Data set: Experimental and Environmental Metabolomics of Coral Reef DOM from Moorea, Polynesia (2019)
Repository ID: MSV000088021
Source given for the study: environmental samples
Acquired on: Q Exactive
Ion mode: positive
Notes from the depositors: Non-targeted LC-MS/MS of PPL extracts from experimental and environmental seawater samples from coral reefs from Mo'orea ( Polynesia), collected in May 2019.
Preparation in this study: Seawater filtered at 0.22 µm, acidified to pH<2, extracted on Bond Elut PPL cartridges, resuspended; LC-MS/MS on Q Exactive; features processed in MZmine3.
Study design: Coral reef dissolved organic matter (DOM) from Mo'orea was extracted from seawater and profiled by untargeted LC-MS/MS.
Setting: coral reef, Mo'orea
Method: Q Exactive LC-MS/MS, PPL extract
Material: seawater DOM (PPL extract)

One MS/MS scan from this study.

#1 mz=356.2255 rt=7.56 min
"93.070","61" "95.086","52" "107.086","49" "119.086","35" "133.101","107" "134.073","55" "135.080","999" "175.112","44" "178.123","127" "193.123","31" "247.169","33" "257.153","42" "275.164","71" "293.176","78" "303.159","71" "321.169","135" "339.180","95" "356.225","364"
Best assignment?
Ranked ion formulas (unconfirmed): C19H34NO3S+ (64% of fragment height). By mass alone: 135.080 C9H11O+, 133.101 C10H13+, 95.086 C7H11+, 93.070 C7H9+.
